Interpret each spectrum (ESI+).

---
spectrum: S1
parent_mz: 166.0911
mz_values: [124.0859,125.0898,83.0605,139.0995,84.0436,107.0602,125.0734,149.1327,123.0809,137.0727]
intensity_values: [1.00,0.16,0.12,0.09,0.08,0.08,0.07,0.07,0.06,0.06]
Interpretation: No annotation. Eluted at 10.1 min.

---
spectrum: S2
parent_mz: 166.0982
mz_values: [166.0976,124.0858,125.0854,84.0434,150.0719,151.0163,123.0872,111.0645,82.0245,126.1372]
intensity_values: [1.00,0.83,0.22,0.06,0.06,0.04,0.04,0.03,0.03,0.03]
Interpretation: Tentative composition C8H12N3O+. A better scan would help confirm this. Eluted at 10.1 min.
Annotated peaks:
  m/z 166.0976 C8H12N3O+ (precursor)
  m/z 124.0858 C6H10N3+
  m/z 84.0434 C4H6NO+

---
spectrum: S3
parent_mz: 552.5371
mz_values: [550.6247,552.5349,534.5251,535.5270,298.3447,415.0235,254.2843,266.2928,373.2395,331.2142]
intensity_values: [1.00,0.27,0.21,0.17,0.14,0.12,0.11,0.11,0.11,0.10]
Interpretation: Composition C35H70NO3+; not identified further. A better scan would help confirm this. Eluted at 10.2 min.

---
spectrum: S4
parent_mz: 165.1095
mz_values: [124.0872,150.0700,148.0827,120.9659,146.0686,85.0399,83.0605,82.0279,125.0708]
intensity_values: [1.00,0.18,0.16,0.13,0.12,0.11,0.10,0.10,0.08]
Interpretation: Mass differences fit NH3 to 148.0827. By mass alone: 83.0605 C4H7N2+. Eluted at 10.3 min.

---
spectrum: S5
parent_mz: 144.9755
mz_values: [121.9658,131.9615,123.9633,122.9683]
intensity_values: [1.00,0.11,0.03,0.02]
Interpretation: Likely inorganic or metal-containing ion. Eluted at 10.3 min.

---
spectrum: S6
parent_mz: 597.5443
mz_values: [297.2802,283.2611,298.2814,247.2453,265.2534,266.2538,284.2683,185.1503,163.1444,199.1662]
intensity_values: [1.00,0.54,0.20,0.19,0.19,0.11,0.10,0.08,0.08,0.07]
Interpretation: Tentative composition C37H73O5+. A better scan would help confirm this. Eluted at 10.3 min.

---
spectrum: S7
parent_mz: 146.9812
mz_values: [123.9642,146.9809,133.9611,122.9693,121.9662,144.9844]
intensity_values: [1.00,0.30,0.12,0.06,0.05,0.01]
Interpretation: Likely inorganic or metal-containing ion. Eluted at 10.4 min.

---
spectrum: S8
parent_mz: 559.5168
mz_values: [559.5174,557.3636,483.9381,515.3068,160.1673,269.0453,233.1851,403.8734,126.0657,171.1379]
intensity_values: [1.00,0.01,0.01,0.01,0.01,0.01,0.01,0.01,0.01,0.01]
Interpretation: Tentative composition C34H68N2NaO2+. Another ion of the same compound would help confirm this. Eluted at 10.4 min.

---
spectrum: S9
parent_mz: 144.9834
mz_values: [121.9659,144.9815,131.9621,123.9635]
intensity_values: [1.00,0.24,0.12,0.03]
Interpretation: Tentative composition C5H2N2NaS+. This spectrum alone may not be enough to confirm it. Some main peaks are unassigned, so the spectrum may be mixed. Eluted at 10.4 min.

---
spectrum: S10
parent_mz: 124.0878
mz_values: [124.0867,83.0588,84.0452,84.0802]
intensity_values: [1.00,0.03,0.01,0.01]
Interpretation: Tentative composition C6H10N3+. A better scan would help confirm this. Eluted at 10.4 min.

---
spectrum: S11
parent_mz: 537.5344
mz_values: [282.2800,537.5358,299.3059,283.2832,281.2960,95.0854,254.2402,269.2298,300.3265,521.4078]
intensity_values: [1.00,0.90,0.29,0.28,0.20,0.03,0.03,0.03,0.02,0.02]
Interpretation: [M+H]+ of C34H68N2O2; a weak lead is N-[2-(hexadecanoylamino)ethyl]hexadecanamide, CCCCCCCCCCCCCCCC(=O)NCCNC(=O)CCCCCCCCCCCCCCC or something close to it. Class: Fatty Acyls. Eluted at 10.5 min.
Possible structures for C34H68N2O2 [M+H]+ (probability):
  65% N-[2-(hexadecanoylamino)ethyl]hexadecanamide, CCCCCCCCCCCCCCCC(=O)NCCNC(=O)CCCCCCCCCCCCCCC
  35% other
Annotated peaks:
  m/z 537.5358 C34H69N2O2+ (precursor)
  m/z 299.3059 C18H39N2O+
  m/z 282.2800 C18H36NO+
  m/z 281.2960 C18H37N2+

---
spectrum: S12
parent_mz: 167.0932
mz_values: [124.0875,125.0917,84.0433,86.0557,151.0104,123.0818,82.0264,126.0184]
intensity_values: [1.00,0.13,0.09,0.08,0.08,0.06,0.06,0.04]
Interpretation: Tentative composition C7H11N4O+. A better scan would help confirm this. Eluted at 10.5 min.
Possible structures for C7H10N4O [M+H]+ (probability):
  14% (2,6-dimethylpyrimidin-4-yl)urea, Cc1cc(NC(N)=O)nc(C)n1
  86% other
Annotated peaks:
  m/z 124.0875 C6H10N3+

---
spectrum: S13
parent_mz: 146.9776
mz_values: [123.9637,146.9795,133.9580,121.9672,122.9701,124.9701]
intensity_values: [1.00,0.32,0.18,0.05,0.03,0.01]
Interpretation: Likely inorganic or metal-containing ion. Eluted at 10.5 min.

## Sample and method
Organism or sample type: Homo sapiens
Mass spectrometer: maXis
Study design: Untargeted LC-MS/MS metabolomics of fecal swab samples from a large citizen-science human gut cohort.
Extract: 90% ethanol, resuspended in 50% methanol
Clinical group: unhealthy (not otherwise specified)
Material: feces
Dataset: AmericanGut3K dataset
